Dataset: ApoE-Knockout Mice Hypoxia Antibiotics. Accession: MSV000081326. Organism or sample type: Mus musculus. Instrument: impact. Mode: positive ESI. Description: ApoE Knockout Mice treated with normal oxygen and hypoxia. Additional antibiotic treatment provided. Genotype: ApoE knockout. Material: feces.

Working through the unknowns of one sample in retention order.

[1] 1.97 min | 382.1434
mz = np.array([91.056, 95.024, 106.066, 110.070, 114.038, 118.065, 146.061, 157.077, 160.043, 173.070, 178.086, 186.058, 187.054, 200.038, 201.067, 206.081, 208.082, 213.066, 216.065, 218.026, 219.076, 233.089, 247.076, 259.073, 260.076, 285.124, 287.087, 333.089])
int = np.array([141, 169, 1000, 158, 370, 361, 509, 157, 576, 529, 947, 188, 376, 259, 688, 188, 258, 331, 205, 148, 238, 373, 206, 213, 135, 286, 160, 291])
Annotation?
Ion C17H24N3O5S+, likely [M+H]+ of C17H23N3O5S; structure open. Class: Carboxylic acids and derivatives. This scan alone may not settle the call.

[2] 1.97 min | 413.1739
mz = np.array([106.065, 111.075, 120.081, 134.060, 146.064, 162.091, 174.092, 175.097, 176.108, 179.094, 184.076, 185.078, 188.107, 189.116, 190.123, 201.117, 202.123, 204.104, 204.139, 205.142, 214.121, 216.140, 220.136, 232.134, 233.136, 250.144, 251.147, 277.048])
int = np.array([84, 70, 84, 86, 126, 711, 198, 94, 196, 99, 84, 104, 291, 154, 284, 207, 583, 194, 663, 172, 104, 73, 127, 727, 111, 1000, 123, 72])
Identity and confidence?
Ion formula probably C19H29N2O6S+. This scan alone may not settle the call.

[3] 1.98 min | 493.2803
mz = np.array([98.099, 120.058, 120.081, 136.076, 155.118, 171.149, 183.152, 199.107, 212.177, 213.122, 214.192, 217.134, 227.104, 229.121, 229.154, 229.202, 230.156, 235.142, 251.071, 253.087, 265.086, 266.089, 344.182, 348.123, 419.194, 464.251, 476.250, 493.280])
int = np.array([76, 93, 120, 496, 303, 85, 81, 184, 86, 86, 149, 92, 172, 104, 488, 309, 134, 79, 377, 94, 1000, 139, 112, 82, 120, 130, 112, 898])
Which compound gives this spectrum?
Fragment formulas: 265.086 C17H13O3+, 251.071 C16H11O3+, 229.154 C11H21N2O3+, 136.076 C8H10NO+. Ion formula probably C28H37N4O4+.
Possible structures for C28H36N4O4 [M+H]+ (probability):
  O=C1C2c3cc(ccc3OC2c2ccc(O)cc2)C2CC(O)=NCCCN1CCCCNCCCN2 15%
  O=C1CC2NCCCNCCCCN(CCCN1)C(=O)C1c3c(cccc32)OC1c1ccc(O)cc1 4%
  O=C1CC2NCCCNCCCCN(CCCN1)C(=O)C=Cc1ccc(O)c(c1)Oc1ccc2cc1 4%
  none of these 77%

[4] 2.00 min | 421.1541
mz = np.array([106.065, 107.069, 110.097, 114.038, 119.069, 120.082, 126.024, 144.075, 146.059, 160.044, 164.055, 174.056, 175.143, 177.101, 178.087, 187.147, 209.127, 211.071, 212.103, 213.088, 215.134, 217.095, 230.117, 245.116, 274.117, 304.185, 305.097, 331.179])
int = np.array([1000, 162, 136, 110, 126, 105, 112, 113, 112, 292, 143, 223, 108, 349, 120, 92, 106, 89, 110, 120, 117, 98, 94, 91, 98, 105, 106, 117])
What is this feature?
Assigned ions: 213.088 C9H13N2O4+, 178.087 C10H12NO2+, 174.056 C10H8NO2+, 164.055 C5H10NO5+, 110.097 C7H12N+, 106.065 C7H8N+. Ion formula probably C19H25N4O5S+.
Possible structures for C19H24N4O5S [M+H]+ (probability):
  CC(N)C(=O)NC(C(=O)NC1C(=O)N2C1SC(C)(C)C2C(=O)O)c1ccccc1 34%
  none of these 66%

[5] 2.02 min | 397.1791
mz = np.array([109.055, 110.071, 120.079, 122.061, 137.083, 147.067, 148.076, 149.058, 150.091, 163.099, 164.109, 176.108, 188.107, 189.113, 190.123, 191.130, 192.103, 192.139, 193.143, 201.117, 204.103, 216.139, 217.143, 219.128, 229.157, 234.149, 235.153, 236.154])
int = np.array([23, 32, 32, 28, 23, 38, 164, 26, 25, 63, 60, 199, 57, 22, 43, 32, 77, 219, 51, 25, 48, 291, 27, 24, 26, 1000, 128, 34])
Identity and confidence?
Peaks explained: 234.149 C14H20NO2+, 216.139 C14H18NO+, 192.139 C12H18NO+, 176.108 C11H14NO+. Ion formula probably C19H29N2O5S+.

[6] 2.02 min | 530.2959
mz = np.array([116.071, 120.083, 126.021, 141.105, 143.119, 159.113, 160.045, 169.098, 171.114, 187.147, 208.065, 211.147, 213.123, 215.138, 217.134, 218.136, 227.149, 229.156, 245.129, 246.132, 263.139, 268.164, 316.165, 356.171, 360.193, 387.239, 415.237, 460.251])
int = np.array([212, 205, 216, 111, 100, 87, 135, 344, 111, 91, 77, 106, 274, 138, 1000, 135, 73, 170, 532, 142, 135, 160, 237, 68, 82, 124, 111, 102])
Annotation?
Fragment formulas: 316.165 C17H22N3O3+, 245.129 C14H17N2O2+, 217.134 C13H17N2O+, 213.123 C10H17N2O3+, 169.098 C8H13N2O2+, 116.071 C5H10NO2+. Ion C27H40N5O6+, likely [M+H]+ of C27H39N5O6; structure open. Class: Polypeptides.
Possible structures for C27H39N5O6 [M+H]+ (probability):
  CC(NC(=O)C(N)C(C)C)C(=O)N1CCCC1C(=O)NC(Cc1ccccc1)C(=O)N1CCCC1C(=O)O 44%
  CC(NC(=O)C1CCCN1C(=O)C(N)Cc1ccccc1)C(=O)NC(C(=O)N1CCCC1C(=O)O)C(C)C (in silico) 4%
  none of these 52%

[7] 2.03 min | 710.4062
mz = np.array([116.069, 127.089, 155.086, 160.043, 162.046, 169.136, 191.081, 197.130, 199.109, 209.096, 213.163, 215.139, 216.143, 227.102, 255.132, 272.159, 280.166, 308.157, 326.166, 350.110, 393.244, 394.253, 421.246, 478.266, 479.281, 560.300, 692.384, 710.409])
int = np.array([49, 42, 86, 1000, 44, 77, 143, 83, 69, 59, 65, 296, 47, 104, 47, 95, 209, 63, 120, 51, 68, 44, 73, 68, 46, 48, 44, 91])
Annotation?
Fragments: 280.166 C14H22N3O3+, 215.139 C10H19N2O3+, 191.081 C10H11N2O2+. Ion C33H56N7O10+, likely [M+H]+ of C33H55N7O10; structure open. Much of the strong signal is not assigned to this ion.

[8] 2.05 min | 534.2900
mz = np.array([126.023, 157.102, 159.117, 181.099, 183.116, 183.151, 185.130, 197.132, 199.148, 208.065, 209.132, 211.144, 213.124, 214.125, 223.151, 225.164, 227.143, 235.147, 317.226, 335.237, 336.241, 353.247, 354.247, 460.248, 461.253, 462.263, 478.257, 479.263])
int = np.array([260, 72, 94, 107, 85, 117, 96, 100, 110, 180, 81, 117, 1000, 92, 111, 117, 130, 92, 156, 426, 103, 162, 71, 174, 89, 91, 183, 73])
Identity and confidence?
Main product ions: 478.257 C24H36N3O7+, 227.143 C16H19O+, 213.124 C10H17N2O3+. Ion C26H40N5O7+, likely [M+H]+ of C26H39N5O7; structure open.
Possible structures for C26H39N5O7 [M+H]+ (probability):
  CC(C)CC(NC(=O)C1CCCN1C(=O)C1CCC(=O)N1)C(=O)N1CCCC1C(=O)N1CCCC1C(=O)O (in silico) 7%
  CCC(C)C(NC(=O)C1CCCN1C(=O)C1CCC(=O)N1)C(=O)N1CCCC1C(=O)N1CCCC1C(=O)O (in silico) 5%
  none of these 88%

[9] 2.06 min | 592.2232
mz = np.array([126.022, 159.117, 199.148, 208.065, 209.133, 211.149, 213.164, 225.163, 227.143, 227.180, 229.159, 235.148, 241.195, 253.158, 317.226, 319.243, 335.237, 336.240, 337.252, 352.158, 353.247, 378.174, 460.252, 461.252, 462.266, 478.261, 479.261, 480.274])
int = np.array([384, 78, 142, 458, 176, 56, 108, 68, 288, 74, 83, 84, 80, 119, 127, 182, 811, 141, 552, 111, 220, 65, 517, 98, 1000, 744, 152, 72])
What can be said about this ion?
Ion formula probably C26H42NO10S2+. Class: Steroids and steroid derivatives. This scan alone may not settle the call.

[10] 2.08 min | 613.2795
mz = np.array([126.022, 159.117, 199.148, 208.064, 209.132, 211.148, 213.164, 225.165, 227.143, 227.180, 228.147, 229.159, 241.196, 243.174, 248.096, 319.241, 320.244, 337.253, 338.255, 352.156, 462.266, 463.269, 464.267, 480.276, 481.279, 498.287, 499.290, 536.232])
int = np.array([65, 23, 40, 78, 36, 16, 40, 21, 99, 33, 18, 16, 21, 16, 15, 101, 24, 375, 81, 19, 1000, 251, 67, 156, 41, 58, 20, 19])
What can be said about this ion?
Peaks explained: 227.143 C16H19O+, 208.064 C7H14NO4S+, 126.022 C2H8NO3S+. Tentatively 3-Sulfocholyltaurine, CC(CCC(=O)NCCS(=O)(=O)O)C1CCC2C3C(O)CC4CC(OS(=O)(=O)O)CCC4(C)C3CC(O)C12C or a related isomer (C26H45NO10S2, [M+NH4]+). Class: Steroids and steroid derivatives.
Possible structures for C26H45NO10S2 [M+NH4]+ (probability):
  3-Sulfocholyltaurine, CC(CCC(=O)NCCS(=O)(=O)O)C1CCC2C3C(O)CC4CC(OS(=O)(=O)O)CCC4(C)C3CC(O)C12C 28%
  CC(CCC(=O)NCCS(=O)(=O)O)C1CCC2C3C(OS(=O)(=O)O)CC4CC(O)CCC4(C)C3CC(O)C12C 14%
  CC(CCC(=O)NCCS(=O)(=O)O)C1CCC2C3C(O)CC4CC(O)CCC4(C)C3CC(OS(=O)(=O)O)C12C (in silico) 3%
  none of these 55%

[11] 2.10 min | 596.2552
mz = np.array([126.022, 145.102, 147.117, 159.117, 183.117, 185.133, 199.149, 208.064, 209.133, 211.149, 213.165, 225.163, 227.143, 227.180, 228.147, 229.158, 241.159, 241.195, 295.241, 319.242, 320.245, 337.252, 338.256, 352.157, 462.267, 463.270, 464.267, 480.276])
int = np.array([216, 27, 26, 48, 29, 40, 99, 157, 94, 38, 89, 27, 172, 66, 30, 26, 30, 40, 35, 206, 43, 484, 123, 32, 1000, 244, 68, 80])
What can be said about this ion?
Main product ions: 337.252 C24H33O+, 319.242 C24H31+, 227.143 C16H19O+, 126.022 C2H8NO3S+. Tentatively 3-Sulfocholyltaurine, CC(CCC(=O)NCCS(=O)(=O)O)C1CCC2C3C(O)CC4CC(OS(=O)(=O)O)CCC4(C)C3CC(O)C12C or a related isomer (C26H45NO10S2, [M+H]+).
Possible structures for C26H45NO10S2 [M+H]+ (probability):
  3-Sulfocholyltaurine, CC(CCC(=O)NCCS(=O)(=O)O)C1CCC2C3C(O)CC4CC(OS(=O)(=O)O)CCC4(C)C3CC(O)C12C 40%
  CC(CCC(=O)NCCS(=O)(=O)O)C1CCC2C3C(OS(=O)(=O)O)CC4CC(O)CCC4(C)C3CC(O)C12C 13%
  CC(CCC(=O)NCCS(=O)(=O)O)C1CCC2C3C(OS(=O)(=O)O)C(O)C4CC(O)CCC4(C)C3CCC12C 6%
  none of these 41%

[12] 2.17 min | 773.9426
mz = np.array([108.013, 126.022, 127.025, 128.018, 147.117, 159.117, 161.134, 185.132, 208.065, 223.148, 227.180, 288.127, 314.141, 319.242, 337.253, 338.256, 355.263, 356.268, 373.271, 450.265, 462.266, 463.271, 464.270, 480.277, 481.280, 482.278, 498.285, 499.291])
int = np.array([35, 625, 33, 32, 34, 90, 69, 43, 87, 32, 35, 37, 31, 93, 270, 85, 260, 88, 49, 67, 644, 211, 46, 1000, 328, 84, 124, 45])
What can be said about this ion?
Fragments with one fitting formula: 161.134 C12H17+, 159.117 C12H15+.

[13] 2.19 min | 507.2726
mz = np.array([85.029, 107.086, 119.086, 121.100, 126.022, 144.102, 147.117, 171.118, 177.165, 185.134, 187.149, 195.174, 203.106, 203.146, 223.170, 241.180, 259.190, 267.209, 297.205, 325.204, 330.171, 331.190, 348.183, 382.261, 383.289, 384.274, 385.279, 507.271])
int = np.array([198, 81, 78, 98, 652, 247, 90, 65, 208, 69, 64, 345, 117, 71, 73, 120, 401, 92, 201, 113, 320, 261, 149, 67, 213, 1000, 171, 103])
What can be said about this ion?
Ion C23H43N2O8S+, likely [M+H]+ of C23H42N2O8S; structure open. This scan alone may not settle the call.

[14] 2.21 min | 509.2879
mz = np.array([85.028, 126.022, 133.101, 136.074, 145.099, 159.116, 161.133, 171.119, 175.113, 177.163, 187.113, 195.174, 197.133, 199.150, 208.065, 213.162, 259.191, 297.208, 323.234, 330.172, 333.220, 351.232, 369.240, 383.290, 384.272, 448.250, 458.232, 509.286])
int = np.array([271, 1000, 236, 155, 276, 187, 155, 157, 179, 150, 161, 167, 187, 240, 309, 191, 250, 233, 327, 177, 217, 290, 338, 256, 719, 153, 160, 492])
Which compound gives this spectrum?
Ion C23H45N2O8S+, likely [M+H]+ of C23H44N2O8S; structure open. This scan alone may not settle the call.
Possible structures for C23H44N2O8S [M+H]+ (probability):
  C[N+](C)(C)CC(CC(=O)[O-])OC(=O)CCCCCCCCCCCCC(=O)NCCS(=O)(=O)O (in silico) 18%
  none of these 82%

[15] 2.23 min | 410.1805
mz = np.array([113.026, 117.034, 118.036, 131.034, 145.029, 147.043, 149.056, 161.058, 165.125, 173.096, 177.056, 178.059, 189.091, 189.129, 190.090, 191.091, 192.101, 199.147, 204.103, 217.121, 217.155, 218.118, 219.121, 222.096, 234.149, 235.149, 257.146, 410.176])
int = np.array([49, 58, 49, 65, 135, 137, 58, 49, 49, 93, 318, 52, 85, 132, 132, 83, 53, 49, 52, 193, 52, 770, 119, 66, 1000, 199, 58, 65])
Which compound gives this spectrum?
Precursor loses C6H8O6 to 234.149. Ion formula probably C20H28NO8+. This scan alone may not settle the call.

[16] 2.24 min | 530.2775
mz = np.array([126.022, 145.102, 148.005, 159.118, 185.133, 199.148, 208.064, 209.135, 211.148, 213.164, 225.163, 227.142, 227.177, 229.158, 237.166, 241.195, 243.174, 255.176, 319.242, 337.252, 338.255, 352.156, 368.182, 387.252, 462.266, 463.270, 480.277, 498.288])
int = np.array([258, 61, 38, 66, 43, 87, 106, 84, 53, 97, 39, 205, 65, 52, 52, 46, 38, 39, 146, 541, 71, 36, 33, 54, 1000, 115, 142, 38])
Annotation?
Ion formula probably C26H44NO8S+. Another ion of the same compound would help confirm this.

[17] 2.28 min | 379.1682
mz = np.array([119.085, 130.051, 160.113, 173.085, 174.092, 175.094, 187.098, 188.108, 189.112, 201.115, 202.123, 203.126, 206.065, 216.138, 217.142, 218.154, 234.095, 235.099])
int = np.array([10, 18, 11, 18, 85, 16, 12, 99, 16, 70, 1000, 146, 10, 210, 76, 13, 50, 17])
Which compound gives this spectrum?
Ion C19H27N2O4S+, likely [M+H]+ of C19H26N2O4S; structure open. This scan alone may not settle the call.

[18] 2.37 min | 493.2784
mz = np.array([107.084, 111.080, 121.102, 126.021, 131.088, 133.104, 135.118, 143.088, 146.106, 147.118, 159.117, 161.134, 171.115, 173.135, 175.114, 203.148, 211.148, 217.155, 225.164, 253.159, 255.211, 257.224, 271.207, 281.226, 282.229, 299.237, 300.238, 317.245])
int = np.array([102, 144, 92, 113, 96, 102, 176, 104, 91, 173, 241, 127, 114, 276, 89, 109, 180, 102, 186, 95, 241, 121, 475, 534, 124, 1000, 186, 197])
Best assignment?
Fragment formulas: 299.237 C21H31O+, 281.226 C21H29+, 271.207 C19H27O+, 159.117 C12H15+. Ion formula probably C27H41O8+. Class: Steroids and steroid derivatives.
Possible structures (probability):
  CC(=O)C1CCC2C3CC=C4CC(OC5OC(C(=O)O)C(O)C(O)C5O)CCC4(C)C3CCC12C as [M+H]+ (in silico) 9%
  17alpha-hydroxypregnanolone glucuronide, CC(=O)C1(O)CCC2C3CCC4CC(OC5OC(C(=O)O)C(O)C(O)C5O)CCC4(C)C3CCC21C as [M+H-H2O]+ 3%
  none of these 88%

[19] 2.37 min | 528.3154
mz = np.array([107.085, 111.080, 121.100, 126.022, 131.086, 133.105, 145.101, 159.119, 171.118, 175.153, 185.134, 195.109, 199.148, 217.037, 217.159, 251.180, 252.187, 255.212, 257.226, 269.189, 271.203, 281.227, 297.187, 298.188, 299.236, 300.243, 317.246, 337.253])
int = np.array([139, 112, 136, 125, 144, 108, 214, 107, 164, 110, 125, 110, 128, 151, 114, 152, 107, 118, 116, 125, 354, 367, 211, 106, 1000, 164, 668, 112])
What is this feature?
Main product ions: 299.236 C21H31O+, 281.227 C21H29+, 171.118 C13H15+, 145.101 C11H13+. Ion formula probably C27H46NO9+.
Possible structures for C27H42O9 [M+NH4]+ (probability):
  17alpha-hydroxypregnanolone glucuronide, CC(=O)C1(O)CCC2C3CCC4CC(OC5OC(C(=O)O)C(O)C(O)C5O)CCC4(C)C3CCC21C 14%
  none of these 86%
